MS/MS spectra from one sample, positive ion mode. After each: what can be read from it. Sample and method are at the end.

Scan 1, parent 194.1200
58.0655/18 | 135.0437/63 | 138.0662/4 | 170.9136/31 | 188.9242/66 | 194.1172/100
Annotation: Low-mass fragments fit 58.0655 C3H8N+. tR 0.6 min.

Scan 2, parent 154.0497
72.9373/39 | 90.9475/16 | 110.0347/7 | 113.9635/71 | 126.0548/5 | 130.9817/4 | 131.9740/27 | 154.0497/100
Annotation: Reads as inorganic or metal-containing ion. Estimated probability 0.80. tR 0.5 min.

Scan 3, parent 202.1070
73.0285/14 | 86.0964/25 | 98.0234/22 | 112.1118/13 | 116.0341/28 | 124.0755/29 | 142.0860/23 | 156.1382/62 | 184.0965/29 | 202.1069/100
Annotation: [M+H-H2O]+ of C9H17NO5, probably pantothenic acid, CC(C)(CO)C(O)C(=O)NCCC(=O)O. Estimated probability 0.83. tR 0.5 min.
Annotated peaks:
- 73.0285 = C3H5O2+
- 86.0964 = C5H12N+
- 98.0234 = C4H4NO2+
- 112.1118 = C7H14N+ (C2H2O4 lost)
- 116.0341 = C4H6NO3+ (C5H10O lost)
- 124.0755 = C7H10NO+ (C2H6O3 lost)
- 142.0860 = C7H12NO2+ (C2H4O2 lost)
- 184.0965 = C9H14NO3+ (H2O lost)
- 202.1069 = C9H16NO4+ (precursor)
Ranked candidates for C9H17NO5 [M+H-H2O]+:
- pantothenic acid, CC(C)(CO)C(O)C(=O)NCCC(=O)O: 0.83
- not listed: 0.17

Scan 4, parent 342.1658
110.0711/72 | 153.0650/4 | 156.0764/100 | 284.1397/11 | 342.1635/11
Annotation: Ion formula probably C15H24N3O6+. A better scan would help confirm this. Estimated probability 0.71. tR 1.1 min.
Annotated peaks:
- 110.0711 = C5H8N3+
- 153.0650 = C7H9N2O2+
- 156.0764 = C6H10N3O2+
- 342.1635 = C15H24N3O6+ (precursor)

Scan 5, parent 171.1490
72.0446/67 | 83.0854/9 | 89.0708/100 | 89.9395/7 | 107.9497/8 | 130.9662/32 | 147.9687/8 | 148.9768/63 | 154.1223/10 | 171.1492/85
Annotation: Tentatively 3-Cyclohexyl-1,1-dimethylurea, CN(C)C(=O)NC1CCCCC1 (C9H18N2O, [M+H]+). Estimated probability 0.58. tR 1.1 min.
Annotated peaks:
- 72.0446 = C3H6NO+ (C6H13N lost)
- 83.0854 = C6H11+ (C3H8N2O lost)
- 89.0708 = C3H9N2O+ (C6H10 lost)
- 154.1223 = C9H16NO+ (NH3 lost)
- 171.1492 = C9H19N2O+ (precursor)
Ranked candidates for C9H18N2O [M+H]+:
- 3-Cyclohexyl-1,1-dimethylurea, CN(C)C(=O)NC1CCCCC1: 0.58
- not listed: 0.42

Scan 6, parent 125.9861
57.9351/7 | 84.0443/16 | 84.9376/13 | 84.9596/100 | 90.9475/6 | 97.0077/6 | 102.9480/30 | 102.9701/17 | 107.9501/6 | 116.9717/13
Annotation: Reads as inorganic or metal-containing ion. Estimated probability 0.80. tR 0.6 min.

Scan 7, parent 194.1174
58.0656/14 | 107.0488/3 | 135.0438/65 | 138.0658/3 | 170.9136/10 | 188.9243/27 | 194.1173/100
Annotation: [M]+ of C11H16NO2; a weak lead is (4-carboxyphenyl)methyl-trimethylazanium, C[N+](C)(C)Cc1ccc(C(=O)O)cc1 or something close to it. Likely class: Benzene and substituted derivatives. Estimated probability 0.51. tR 1.1 min.
Annotated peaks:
- 58.0656 = C3H8N+
- 107.0488 = C7H7O+ (C4H9NO lost)
- 135.0438 = C8H7O2+ (C3H9N lost)
- 194.1173 = C11H16NO2+ (precursor)
Ranked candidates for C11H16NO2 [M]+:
- (4-carboxyphenyl)methyl-trimethylazanium, C[N+](C)(C)Cc1ccc(C(=O)O)cc1: 0.39
- (3-carboxyphenyl)methyl-trimethylazanium, C[N+](C)(C)Cc1cccc(C(=O)O)c1: 0.03
- not listed: 0.58

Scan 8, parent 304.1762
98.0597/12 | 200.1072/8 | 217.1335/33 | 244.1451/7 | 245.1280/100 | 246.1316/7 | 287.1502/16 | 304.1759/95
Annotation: [M+H]+ of C15H21N5O2; probably N=C(N)NCCCC1NC(=O)C(Cc2ccccc2)NC1=O or a near isomer. Likely class: Carboxylic acids and derivatives. Estimated probability 0.75. tR 0.7 min.
Annotated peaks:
- 98.0597 = C5H8NO+
- 200.1072 = C13H14NO+
- 217.1335 = C13H17N2O+ (C2H5N3O lost)
- 244.1451 = C14H18N3O+ (CH4N2O lost)
- 245.1280 = C14H17N2O2+ (CH5N3 lost)
- 287.1502 = C15H19N4O2+ (NH3 lost)
- 304.1759 = C15H22N5O2+ (precursor)
Ranked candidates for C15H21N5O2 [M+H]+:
- N=C(N)NCCCC1NC(=O)C(Cc2ccccc2)NC1=O: 0.75
- not listed: 0.25

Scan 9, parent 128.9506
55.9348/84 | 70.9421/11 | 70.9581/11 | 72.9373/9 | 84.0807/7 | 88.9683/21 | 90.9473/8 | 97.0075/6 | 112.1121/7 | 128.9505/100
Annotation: Reads as inorganic or metal-containing ion. Estimated probability 0.80. tR 1.1 min.

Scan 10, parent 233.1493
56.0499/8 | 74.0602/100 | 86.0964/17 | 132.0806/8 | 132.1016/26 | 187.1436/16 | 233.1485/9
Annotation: C10H21N2O4+; most likely C10H20N2O4 as [M+H]+. No structure assigned. Likely class: Carboxylic acids and derivatives. Estimated probability 0.99. tR 0.6 min.
Annotated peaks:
- 56.0499 = C3H6N+
- 74.0602 = C3H8NO+
- 86.0964 = C5H12N+
- 132.0806 = C9H10N+
- 132.1016 = C6H14NO2+
- 187.1436 = C9H19N2O2+ (CH2O2 lost)
- 233.1485 = C10H21N2O4+ (precursor)
Ranked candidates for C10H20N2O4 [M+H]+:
- Threonylleucine, CC(C)CC(NC(=O)C(N)C(C)O)C(=O)O: 0.30
- Thr-Ile, CCC(C)C(NC(=O)C(N)C(C)O)C(=O)O: 0.10
- not listed: 0.60

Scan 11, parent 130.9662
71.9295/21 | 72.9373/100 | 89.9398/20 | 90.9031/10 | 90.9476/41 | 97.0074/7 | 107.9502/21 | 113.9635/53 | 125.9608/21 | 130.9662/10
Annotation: Reads as inorganic or metal-containing ion. Estimated probability 0.80. tR 1.1 min.

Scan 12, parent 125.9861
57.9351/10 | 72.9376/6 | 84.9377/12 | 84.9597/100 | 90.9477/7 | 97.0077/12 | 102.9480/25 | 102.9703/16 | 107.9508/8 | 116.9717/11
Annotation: Reads as inorganic or metal-containing ion. Estimated probability 0.80. tR 1.1 min.

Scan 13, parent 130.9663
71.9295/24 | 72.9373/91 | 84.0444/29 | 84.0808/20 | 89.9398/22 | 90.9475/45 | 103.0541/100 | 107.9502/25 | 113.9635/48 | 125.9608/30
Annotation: Probably not a sample metabolite as such: iron adduct ion, FeC2H5NO2+. Estimated probability 0.97. tR 0.6 min.

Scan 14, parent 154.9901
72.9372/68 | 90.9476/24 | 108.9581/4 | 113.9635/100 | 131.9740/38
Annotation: Reads as inorganic or metal-containing ion. Estimated probability 0.80. tR 1.1 min.

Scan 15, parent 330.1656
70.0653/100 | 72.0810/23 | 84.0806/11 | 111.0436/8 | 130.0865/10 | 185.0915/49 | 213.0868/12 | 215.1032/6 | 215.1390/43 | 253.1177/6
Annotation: [M+H]+ of C14H23N3O6; a weak lead is Asp-Pro-Val, CC(C)C(NC(=O)C1CCCN1C(=O)C(N)CC(=O)O)C(=O)O or something close to it. Likely class: Carboxylic acids and derivatives. Estimated probability 0.65. tR 0.6 min.
Annotated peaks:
- 70.0653 = C4H8N+
- 72.0810 = C4H10N+
- 84.0806 = C5H10N+
- 111.0436 = C6H7O2+
- 130.0865 = C6H12NO2+
- 185.0915 = C8H13N2O3+
- 213.0868 = C9H13N2O4+
- 215.1032 = C9H15N2O4+
- 215.1390 = C10H19N2O3+
- 253.1177 = C12H17N2O4+ (C2H7NO2 lost)
Ranked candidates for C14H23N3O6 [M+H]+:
- Asp-Pro-Val, CC(C)C(NC(=O)C1CCCN1C(=O)C(N)CC(=O)O)C(=O)O: 0.65
- not listed: 0.35

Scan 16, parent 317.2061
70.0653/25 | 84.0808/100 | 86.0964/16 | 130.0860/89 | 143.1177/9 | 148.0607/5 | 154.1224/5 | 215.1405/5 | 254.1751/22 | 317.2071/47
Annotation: C15H29N2O5+; most likely C15H28N2O5 as [M+H]+. No structure assigned. Likely class: Carboxylic acids and derivatives. Estimated probability 0.87. tR 0.5 min.
Annotated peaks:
- 70.0653 = C4H8N+
- 84.0808 = C5H10N+
- 86.0964 = C5H12N+
- 130.0860 = C6H12NO2+
- 143.1177 = C7H15N2O+
- 148.0607 = C5H10NO4+
- 154.1224 = C9H16NO+
- 254.1751 = C14H24NO3+ (CH5NO2 lost)
- 317.2071 = C15H29N2O5+ (precursor)
Ranked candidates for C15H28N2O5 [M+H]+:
- 9-[[(5S)-5-amino-5-carboxypentyl]amino]-9-oxononanoic acid, NC(CCCCNC(=O)CCCCCCCC(=O)O)C(=O)O: 0.30
- 9-[[(1S)-5-amino-1-carboxypentyl]amino]-9-oxononanoic acid, NCCCCC(NC(=O)CCCCCCCC(=O)O)C(=O)O (in silico): 0.09
- not listed: 0.61

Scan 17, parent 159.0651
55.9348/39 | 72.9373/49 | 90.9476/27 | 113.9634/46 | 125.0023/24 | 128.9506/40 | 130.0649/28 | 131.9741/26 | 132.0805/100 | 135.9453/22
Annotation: Ion formula probably C7H11O4+. Much of the strong signal is not assigned to this ion. tR 0.9 min.

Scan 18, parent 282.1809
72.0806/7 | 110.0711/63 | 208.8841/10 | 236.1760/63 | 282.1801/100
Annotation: [M+H]+ of C14H23N3O3; probably 3-(1H-imidazol-5-yl)-2-(octanoylamino)propanoic acid, CCCCCCCC(=O)NC(Cc1cnc[nH]1)C(=O)O or a near isomer. Likely class: Carboxylic acids and derivatives. Estimated probability 0.78. tR 0.8 min.
Annotated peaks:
- 72.0806 = C4H10N+
- 110.0711 = C5H8N3+
- 236.1760 = C13H22N3O+ (CH2O2 lost)
- 282.1801 = C14H24N3O3+ (precursor)
Ranked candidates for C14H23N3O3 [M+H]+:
- 3-(1H-imidazol-5-yl)-2-(octanoylamino)propanoic acid, CCCCCCCC(=O)NC(Cc1cnc[nH]1)C(=O)O: 0.46
- 2-(2-ethylhexanoylamino)-3-(1H-imidazol-5-yl)propanoic acid, CCCCC(CC)C(=O)NC(Cc1cnc[nH]1)C(=O)O: 0.10
- CCCC(CCC)C(=O)NC(Cc1cnc[nH]1)C(=O)O: 0.06
- CCC(CC)CCC(=O)NC(Cc1cnc[nH]1)C(=O)O (in silico): 0.03
- not listed: 0.35

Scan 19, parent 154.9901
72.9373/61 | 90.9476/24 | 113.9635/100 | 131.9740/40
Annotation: Reads as inorganic or metal-containing ion. Estimated probability 0.80. tR 0.6 min.

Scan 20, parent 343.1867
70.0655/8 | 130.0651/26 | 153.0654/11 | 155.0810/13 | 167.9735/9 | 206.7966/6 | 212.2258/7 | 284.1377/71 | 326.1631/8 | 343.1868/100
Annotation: [M+H]+ of C17H22N6O2; a weak lead is NC(N)=NCCCC1NC(=O)C(Cc2c[nH]c3ccccc23)NC1=O or something close to it. Likely class: Indoles and derivatives. Estimated probability 0.54. tR 0.9 min.
Annotated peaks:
- 70.0655 = C4H8N+
- 130.0651 = C9H8N+
- 153.0654 = C7H9N2O2+
- 155.0810 = C7H11N2O2+
- 284.1377 = C14H16N6O+•
- 343.1868 = C17H23N6O2+ (precursor)
Ranked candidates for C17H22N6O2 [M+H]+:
- NC(N)=NCCCC1NC(=O)C(Cc2c[nH]c3ccccc23)NC1=O: 0.54
- not listed: 0.46

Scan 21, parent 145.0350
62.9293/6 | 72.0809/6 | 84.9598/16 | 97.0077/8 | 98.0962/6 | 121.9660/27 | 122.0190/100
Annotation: Not annotated. tR 0.6 min.

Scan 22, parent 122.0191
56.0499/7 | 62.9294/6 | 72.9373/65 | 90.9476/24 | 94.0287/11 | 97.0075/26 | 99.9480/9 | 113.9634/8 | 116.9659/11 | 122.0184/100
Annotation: Unknown. tR 1.1 min.

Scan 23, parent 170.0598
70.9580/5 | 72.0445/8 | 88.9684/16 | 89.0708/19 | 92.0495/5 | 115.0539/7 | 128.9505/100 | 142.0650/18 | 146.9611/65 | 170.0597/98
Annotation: Ion formula C11H8NO+; adduct and structure open. May be an in-source fragment. Much of the strong signal is not assigned to this ion. tR 0.9 min.

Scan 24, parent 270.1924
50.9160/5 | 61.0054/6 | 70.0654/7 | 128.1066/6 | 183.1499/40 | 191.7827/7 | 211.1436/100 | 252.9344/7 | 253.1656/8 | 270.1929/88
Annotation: C12H24N5O2+; most likely C12H23N5O2 as [M+H]+. No structure assigned. A better scan would help confirm this. Estimated probability 0.70. tR 0.6 min.
Annotated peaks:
- 70.0654 = C4H8N+
- 128.1066 = C7H14NO+
- 183.1499 = C10H19N2O+ (C2H5N3O lost)
- 211.1436 = C11H19N2O2+ (CH5N3 lost)
- 253.1656 = C12H21N4O2+ (NH3 lost)
- 270.1929 = C12H24N5O2+ (precursor)
Ranked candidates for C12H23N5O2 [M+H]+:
- cyclo(L-Leu-Arg), CC(C)CC1NC(=O)C(CCCNC(=N)N)NC1=O: 0.21
- CCC(C)C1NC(=O)C(CCCNC(=N)N)NC1=O (in silico): 0.03
- not listed: 0.76

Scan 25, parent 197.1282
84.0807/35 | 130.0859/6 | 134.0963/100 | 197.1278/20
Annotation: [M+H]+ of C10H16N2O2, probably alpha-Amino-1H-pyrrole-1-hexanoic acid, NC(CCCCn1cccc1)C(=O)O. Estimated probability 0.72. tR 1.4 min.
Annotated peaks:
- 84.0807 = C5H10N+
- 130.0859 = C6H12NO2+ (C4H5N lost)
- 134.0963 = C9H12N+ (CH5NO2 lost)
- 197.1278 = C10H17N2O2+ (precursor)
Ranked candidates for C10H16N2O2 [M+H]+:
- alpha-Amino-1H-pyrrole-1-hexanoic acid, NC(CCCCn1cccc1)C(=O)O: 0.72
- not listed: 0.28

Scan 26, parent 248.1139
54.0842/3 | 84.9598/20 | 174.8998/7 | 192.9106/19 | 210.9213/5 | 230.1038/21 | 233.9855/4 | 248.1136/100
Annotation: Ion formula probably C11H14N5O2+. A better scan would help confirm this. tR 0.8 min.

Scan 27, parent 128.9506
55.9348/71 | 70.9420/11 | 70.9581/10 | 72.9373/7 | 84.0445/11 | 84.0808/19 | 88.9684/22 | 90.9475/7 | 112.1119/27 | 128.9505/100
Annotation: Reads as inorganic or metal-containing ion. Estimated probability 0.80. tR 0.6 min.

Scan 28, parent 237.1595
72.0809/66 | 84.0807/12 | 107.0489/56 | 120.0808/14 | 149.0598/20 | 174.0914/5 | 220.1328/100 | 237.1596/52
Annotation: Tentatively N-(4-aminobutyl)-3-(4-hydroxyphenyl)propanimidic acid, NCCCCNC(=O)CCc1ccc(O)cc1 (C13H20N2O2, [M+H]+). Estimated probability 0.62. tR 0.6 min.
Annotated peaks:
- 72.0809 = C4H10N+
- 84.0807 = C5H10N+
- 107.0489 = C7H7O+
- 120.0808 = C8H10N+
- 149.0598 = C9H9O2+ (C4H12N2 lost)
- 174.0914 = C11H12NO+ (C2H9NO lost)
- 220.1328 = C13H18NO2+ (NH3 lost)
- 237.1596 = C13H21N2O2+ (precursor)
Ranked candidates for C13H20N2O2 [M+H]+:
- N-(4-aminobutyl)-3-(4-hydroxyphenyl)propanimidic acid, NCCCCNC(=O)CCc1ccc(O)cc1: 0.62
- N-(4-aminobutyl)-3-(2-hydroxyphenyl)propanamide, NCCCCNC(=O)CCc1ccccc1O: 0.04
- not listed: 0.34

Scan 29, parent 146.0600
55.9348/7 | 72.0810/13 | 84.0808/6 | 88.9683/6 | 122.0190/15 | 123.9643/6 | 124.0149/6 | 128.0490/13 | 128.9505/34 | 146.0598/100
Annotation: Ion formula probably C9H8NO+. tR 0.7 min.

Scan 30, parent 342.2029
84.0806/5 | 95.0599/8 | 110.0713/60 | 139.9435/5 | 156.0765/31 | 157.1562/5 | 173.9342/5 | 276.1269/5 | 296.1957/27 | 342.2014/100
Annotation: C16H28N3O5+; most likely C16H27N3O5 as [M+H]+. No structure assigned. Likely class: Carboxylic acids and derivatives. Estimated probability 0.85. tR 0.6 min.
Annotated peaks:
- 84.0806 = C5H10N+
- 95.0599 = C5H7N2+
- 110.0713 = C5H8N3+
- 156.0765 = C6H10N3O2+
- 296.1957 = C15H26N3O3+ (CH2O2 lost)
- 342.2014 = C16H28N3O5+ (precursor)
Ranked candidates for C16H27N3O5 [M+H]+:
- O=C(CC(O)CCCCCCCO)NC(Cc1cnc[nH]1)C(=O)O (in silico): 0.16
- not listed: 0.84

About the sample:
Organism or sample type: Mus musculus
MS platform: Q Exactive
Study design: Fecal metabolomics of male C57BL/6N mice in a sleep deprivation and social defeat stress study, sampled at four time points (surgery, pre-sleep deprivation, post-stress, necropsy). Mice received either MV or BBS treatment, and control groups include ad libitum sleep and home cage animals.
Run details: treatment: BBS (control); sleep: sleep deprivation; method: C18 reverse phase, positive mode, Q Exactive; extract: methanol-water (1:1); strain: C57BL/6N; time: necropsy; latitude and longitude as deposited: 42.06 N, 87.67 W; material: stool
Data set: ONR Primary - Stool
MassIVE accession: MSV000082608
